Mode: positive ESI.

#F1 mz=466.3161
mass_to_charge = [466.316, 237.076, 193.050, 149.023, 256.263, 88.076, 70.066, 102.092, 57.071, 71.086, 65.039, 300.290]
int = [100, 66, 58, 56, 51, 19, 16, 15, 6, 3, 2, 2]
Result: Ranked ion formulas (unconfirmed): C26H44NO6+ (score 0.84, explains 71%). Under C26H44NO6+: fragment formulas: 256.263 C16H34NO+, 237.076 C12H13O5+, 193.050 C10H9O4+, 149.023 C8H5O3+, 102.092 C5H12NO+, 88.076 C4H10NO+, 70.066 C4H8N+, 57.071 C4H9+. Collision energy 27.5.

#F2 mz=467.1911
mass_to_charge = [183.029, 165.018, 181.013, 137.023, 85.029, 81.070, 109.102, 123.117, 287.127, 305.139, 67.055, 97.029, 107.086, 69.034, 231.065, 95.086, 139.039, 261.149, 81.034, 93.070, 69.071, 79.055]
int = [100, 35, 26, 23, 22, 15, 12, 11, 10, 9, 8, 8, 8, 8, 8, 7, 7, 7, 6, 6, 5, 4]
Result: Ion formula probably C23H31O10+. Collision energy 27.5.
Assigned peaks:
305.139 C17H21O5+
287.127 C17H19O4+
261.149 C16H21O3+
231.065 C13H11O4+
183.029 C8H7O5+
181.013 C8H5O5+
165.018 C8H5O4+
139.039 C7H7O3+
137.023 C7H5O3+
123.117 C9H15+
109.102 C8H13+
107.086 C8H11+
97.029 C5H5O2+
95.086 C7H11+
93.070 C7H9+
85.029 C4H5O2+
81.070 C6H9+
81.034 C5H5O+
79.055 C6H7+
69.071 C5H9+
69.034 C4H5O+
67.055 C5H7+

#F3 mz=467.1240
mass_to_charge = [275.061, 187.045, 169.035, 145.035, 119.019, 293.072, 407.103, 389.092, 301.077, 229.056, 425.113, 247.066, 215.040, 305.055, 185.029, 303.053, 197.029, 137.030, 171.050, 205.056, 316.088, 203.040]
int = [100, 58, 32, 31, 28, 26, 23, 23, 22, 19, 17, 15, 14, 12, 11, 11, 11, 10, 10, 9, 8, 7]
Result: Neutral losses: C2H2O to 425.113, C2H4O2 to 407.103. Collision energy 27.5.

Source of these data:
Source given for the study: Morella rubra
Mass spectrometer: Q Exactive
Study: Reference metabolome of Morella rubra, several tissues, redundant spectra removed
